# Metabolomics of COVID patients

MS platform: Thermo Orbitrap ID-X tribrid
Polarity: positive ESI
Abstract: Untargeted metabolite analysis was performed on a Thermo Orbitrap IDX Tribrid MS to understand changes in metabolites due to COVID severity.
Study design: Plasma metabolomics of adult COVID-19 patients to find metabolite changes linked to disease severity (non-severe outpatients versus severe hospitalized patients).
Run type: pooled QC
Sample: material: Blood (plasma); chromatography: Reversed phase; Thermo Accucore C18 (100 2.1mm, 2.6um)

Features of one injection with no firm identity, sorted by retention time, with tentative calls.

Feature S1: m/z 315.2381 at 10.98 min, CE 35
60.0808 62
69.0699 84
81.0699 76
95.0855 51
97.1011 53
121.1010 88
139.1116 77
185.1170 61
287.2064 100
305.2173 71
Neutral losses: C2H4 to 287.2064. Low-mass fragments fit 97.1011 C7H13+, 95.0855 C7H11+, 81.0699 C6H9+, 69.0699 C5H9+, 60.0808 C3H10N+. No formula scored well. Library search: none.

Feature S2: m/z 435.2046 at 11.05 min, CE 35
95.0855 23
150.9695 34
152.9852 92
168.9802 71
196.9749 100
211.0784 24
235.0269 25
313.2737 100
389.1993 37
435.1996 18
Neutral losses: CH2O2 to 389.1993. Low-mass fragments fit 95.0855 C7H11+. No formula scored well. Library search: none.

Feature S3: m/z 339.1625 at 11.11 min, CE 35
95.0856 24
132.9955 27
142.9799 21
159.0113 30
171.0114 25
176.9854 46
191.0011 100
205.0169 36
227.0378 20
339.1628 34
Low-mass fragments fit 95.0856 C7H11+. No formula scored well. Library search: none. The spectrum may be mixed.

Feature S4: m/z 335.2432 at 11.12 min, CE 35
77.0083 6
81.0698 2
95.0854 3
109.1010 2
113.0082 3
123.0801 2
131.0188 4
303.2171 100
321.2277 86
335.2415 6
Neutral losses: CH4O to 303.2171. Tentative formulas, best first: C17H35O6+ 0.79. Top candidate: [M+H]+ of C17H34O6. Under C17H35O6+: fragment formulas: 321.2277 C16H33O6+, 303.2171 C16H31O5+. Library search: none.

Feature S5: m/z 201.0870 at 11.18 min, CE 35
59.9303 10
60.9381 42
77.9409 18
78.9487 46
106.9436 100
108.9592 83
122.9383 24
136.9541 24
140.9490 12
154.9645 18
Reads as inorganic or metal-containing ion.

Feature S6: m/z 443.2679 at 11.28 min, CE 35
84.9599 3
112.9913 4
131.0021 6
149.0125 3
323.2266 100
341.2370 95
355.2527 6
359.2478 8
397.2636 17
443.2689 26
Neutral losses: CH2O2 to 397.2636. Tentative formulas, best first: C21H39N4O4S+ 0.18. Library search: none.

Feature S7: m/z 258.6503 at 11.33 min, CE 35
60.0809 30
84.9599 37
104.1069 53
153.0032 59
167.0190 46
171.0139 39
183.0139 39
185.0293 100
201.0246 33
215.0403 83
No formula scored well. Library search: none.

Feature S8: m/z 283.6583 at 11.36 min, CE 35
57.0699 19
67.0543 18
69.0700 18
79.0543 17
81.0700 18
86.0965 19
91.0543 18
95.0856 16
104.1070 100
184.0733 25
Low-mass fragments fit 81.0700 C6H9+, 79.0543 C6H7+, 69.0700 C5H9+, 67.0543 C5H7+, 57.0699 C4H9+. No formula scored well. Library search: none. The spectrum may be mixed.

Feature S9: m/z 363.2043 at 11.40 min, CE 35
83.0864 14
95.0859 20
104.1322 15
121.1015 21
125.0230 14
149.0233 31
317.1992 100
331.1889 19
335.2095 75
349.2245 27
Neutral losses: CO to 335.2095, CH2O2 to 317.1992. Low-mass fragments fit 125.0230 C6H5O3+, 121.1015 C9H13+, 95.0859 C7H11+. Tentative formulas, best first: C17H32ClN2O4+ 0.16; C21H28N2NaO2+ 0.10. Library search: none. The spectrum may be mixed.

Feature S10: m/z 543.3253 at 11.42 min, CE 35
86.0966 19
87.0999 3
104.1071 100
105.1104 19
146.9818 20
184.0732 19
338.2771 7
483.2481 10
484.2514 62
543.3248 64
Likely the lipid LPC 18:2 (C26H50NO7P, [M+Na]+). The selected precursor is its M+1 isotope peak.

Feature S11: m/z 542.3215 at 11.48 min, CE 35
86.0965 17 C5H12N+
87.0999 3
104.1071 100 C5H14NO+
105.1104 19
146.9817 21 C2H5NaO4P+
184.0732 11
338.2770 7
378.2888 4
483.2480 10 C23H41NaO7P+ (C3H9N lost)
484.2513 67
Ion C26H50NNaO7P+, likely [M+Na]+ of C26H50NO7P; structure open. Likely class: Glycerophospholipids.

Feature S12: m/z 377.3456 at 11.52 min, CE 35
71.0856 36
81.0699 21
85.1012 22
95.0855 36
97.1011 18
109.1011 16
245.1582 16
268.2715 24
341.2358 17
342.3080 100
The ion is C21H46NO4+. The selected precursor is its M+1 isotope peak.

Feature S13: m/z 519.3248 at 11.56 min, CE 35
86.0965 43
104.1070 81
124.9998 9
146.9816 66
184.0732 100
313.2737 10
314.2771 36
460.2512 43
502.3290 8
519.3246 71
The ion is C24H50NNaO7P+. Likely class: Glycerophospholipids. The selected precursor is its M+1 isotope peak.

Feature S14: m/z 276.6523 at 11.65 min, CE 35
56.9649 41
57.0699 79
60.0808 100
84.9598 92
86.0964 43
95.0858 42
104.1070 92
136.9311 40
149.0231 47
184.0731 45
Reads as multiply charged ion. Another ion of the same compound would help confirm this. The spectrum may be mixed.

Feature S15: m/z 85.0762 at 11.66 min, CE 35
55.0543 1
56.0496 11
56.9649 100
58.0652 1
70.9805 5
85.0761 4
The ion is C4H9N2+. May be an in-source fragment. Much of the strong signal is not assigned to this ion. The spectrum may be mixed.

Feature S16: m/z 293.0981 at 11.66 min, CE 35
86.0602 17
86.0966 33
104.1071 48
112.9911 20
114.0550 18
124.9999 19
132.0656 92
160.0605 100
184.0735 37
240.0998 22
Low-mass fragments fit 160.0605 C6H10NO4+, 132.0656 C5H10NO3+, 114.0550 C5H8NO2+, 104.1071 C5H14NO+, 86.0966 C5H12N+, 86.0602 C4H8NO+. Possible markers: 104.1071 (choline). No formula scored well. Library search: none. The spectrum may be mixed.

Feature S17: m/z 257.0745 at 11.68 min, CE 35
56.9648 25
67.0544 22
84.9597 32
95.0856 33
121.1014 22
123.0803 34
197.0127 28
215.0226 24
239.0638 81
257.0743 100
Ion formula probably C8H14N2NaO6+. Another ion of the same compound would help confirm this.

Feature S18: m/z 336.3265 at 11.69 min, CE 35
60.0808 100 C3H10N+
67.0543 50 C5H7+
69.0699 68 C5H9+
81.0699 88 C6H9+
83.0856 71 C6H11+
95.0855 92 C7H11+
97.1012 44 C7H13+
109.1011 57 C8H13+
301.2889 30 C22H37+ (H2O + NH3 lost)
319.2991 52 C22H39O+ (NH3 lost)
A weak lead: FA 22:2 amide, C22H41NO, [M+H]+.

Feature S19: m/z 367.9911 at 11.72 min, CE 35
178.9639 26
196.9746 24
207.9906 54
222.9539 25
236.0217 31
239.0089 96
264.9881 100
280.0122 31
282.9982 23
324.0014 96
Reads as iron adduct ion (FeC9H14NO11+).

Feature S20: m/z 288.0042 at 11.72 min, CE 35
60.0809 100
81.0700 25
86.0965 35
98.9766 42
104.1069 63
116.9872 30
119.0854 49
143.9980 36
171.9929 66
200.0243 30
Low-mass fragments fit 86.0965 C5H12N+, 81.0700 C6H9+, 60.0809 C3H10N+. No formula scored well. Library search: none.

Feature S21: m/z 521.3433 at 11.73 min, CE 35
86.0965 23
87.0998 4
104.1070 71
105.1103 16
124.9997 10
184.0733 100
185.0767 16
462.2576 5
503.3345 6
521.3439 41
Likely the lipid LPC 18:2 (C26H50NO7P, [M+H]+). The selected precursor is its M+1 isotope peak.

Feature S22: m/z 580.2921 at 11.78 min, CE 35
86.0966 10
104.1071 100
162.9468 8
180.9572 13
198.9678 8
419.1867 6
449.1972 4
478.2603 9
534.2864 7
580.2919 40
Low-mass fragments fit 104.1071 C5H14NO+, 86.0966 C5H12N+. Possible markers: 104.1071 (choline). Tentative formulas, best first: C28H47NNaO8S+ 0.12. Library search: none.

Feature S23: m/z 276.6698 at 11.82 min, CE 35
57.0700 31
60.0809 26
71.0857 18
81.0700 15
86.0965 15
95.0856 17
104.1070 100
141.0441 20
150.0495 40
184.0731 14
Low-mass fragments fit 71.0857 C5H11+, 60.0809 C3H10N+, 57.0700 C4H9+. No formula scored well. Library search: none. The spectrum may be mixed.

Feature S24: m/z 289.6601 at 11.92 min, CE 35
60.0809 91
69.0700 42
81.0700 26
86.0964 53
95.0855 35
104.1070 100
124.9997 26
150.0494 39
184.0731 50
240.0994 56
Low-mass fragments fit 86.0964 C5H12N+, 81.0700 C6H9+, 69.0700 C5H9+, 60.0809 C3H10N+. No formula scored well. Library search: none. The spectrum may be mixed.

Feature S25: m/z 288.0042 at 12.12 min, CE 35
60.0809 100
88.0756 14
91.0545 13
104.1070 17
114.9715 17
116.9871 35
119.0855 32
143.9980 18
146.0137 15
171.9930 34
Low-mass fragments fit 60.0809 C3H10N+. No formula scored well. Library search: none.

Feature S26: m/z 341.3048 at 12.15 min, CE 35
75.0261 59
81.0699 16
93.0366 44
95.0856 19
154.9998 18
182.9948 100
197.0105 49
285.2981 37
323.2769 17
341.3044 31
Ion formula probably C21H41O3+. Another ion of the same compound would help confirm this. Much of the strong signal is not assigned to this ion. The spectrum may be mixed.

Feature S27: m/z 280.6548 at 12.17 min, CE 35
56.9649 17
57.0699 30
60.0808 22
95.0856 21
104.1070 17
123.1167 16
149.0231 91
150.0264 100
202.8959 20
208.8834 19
Low-mass fragments fit 60.0808 C3H10N+, 57.0699 C4H9+. No formula scored well. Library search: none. The spectrum may be mixed.

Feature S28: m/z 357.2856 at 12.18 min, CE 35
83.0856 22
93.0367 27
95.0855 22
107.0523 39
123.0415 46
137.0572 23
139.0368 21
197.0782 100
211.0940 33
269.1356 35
Ion formula probably C18H37N4O3+. The call may need more than this one scan. Much of the strong signal is not assigned to this ion. The spectrum may be mixed.

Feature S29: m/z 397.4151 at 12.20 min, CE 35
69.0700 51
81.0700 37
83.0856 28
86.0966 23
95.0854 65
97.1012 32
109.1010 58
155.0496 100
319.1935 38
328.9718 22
Low-mass fragments fit 109.1010 C8H13+, 97.1012 C7H13+, 95.0854 C7H11+, 86.0966 C5H12N+, 83.0856 C6H11+, 81.0700 C6H9+, 69.0700 C5H9+. Possible markers: 86.0966 (leucine or isoleucine immonium). No formula scored well. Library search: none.

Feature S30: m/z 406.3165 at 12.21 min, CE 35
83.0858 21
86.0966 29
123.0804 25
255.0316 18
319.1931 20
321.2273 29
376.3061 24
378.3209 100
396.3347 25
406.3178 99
Neutral losses: CO to 378.3209, CH2O to 376.3061. Tentative formulas, best first: C21H44NO6+ 0.68. Under C21H44NO6+: fragments: 378.3209 C20H44NO5+, 376.3061 C20H42NO5+, 321.2273 C16H33O6+, 123.0804 C8H11O+, 83.0858 C6H11+. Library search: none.

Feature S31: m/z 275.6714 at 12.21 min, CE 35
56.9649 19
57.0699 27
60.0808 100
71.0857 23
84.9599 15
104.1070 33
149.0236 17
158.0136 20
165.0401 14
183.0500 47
Low-mass fragments fit 71.0857 C5H11+, 60.0808 C3H10N+, 57.0699 C4H9+. No formula scored well. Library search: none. The spectrum may be mixed.

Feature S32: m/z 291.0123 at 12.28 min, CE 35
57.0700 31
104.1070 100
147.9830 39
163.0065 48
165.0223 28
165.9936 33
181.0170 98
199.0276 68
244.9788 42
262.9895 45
Low-mass fragments fit 57.0700 C4H9+. No formula scored well. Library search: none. The spectrum may be mixed.

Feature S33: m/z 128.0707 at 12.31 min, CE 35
56.0496 31 C3H6N+ (C3H4O2 lost)
59.0492 100 C3H7O+ (C3H3NO lost)
70.0652 29 C4H8N+ (C2H2O2 lost)
83.0604 42
84.0683 41
85.0761 48
86.0601 73 C4H8NO+ (C2H2O lost)
97.0760 40
98.0839 43
99.0917 28
Ion C6H10NO2+, likely [M+H]+ of C6H9NO2; structure open.

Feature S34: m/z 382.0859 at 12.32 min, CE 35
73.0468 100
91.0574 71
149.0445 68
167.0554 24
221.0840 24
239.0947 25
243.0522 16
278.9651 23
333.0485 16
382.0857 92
Low-mass fragments fit 149.0445 C5H9O5+. No formula scored well. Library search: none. The spectrum may be mixed.
